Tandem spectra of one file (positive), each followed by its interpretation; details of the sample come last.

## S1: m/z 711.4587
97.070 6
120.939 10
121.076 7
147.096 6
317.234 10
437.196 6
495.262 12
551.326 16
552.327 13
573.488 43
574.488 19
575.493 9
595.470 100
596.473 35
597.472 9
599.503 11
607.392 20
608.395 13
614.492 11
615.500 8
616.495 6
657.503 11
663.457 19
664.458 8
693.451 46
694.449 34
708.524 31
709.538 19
Small ions: 121.076 C7H9N2+. No confident formula. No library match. It comes off at 450 s.

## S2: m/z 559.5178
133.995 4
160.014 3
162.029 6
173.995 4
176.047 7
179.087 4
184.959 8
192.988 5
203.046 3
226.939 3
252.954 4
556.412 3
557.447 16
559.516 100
Reads as inorganic or metal-containing ion. This scan alone may not settle the call. It comes off at 505 s.

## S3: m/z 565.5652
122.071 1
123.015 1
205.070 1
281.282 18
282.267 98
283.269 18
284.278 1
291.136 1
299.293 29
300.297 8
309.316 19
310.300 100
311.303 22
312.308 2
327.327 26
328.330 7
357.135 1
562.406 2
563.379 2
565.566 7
Ranked ion formulas (unconfirmed): C36H73N2O2+ (54% of fragment height). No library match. It comes off at 445 s.

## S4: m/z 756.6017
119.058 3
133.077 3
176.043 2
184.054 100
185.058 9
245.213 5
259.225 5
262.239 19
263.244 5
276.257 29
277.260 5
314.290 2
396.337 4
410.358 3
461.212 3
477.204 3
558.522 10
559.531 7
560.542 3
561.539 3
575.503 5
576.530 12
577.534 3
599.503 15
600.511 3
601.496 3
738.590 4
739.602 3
Tentative composition C43H82NO9+. This scan alone may not settle the call. It comes off at 455 s.

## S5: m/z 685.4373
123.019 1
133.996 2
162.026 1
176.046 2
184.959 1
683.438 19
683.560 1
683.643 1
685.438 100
Tentative composition C42H63NaO4P+. This ion alone may not settle the call. It comes off at 504 s.

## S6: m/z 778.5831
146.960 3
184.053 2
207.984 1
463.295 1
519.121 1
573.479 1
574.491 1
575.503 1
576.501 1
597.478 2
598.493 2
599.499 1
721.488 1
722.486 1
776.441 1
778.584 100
Tentative composition C43H81NNaO9+. This ion alone may not settle the call. It comes off at 455 s.

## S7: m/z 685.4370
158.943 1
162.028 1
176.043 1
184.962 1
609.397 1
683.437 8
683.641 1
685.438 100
Ion formula C42H63NaO4P+; adduct and structure open. This ion alone may not settle the call. It comes off at 505 s.

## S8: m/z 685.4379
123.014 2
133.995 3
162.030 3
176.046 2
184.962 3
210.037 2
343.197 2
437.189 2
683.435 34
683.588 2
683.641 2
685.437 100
Tentative composition C42H63NaO4P+. This ion alone may not settle the call. It comes off at 503 s.

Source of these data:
Organism: Ramaria leptoformosa
MS platform: impact HD
Study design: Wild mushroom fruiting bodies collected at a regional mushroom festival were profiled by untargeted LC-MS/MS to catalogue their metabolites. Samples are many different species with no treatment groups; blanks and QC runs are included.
This injection: extract: methanol; setting: wild collected, mushroom festival, rural; material: mushroom fruiting body tissue
Data set: Mount Pisgah Mushrooms 2019 Samples
Accession: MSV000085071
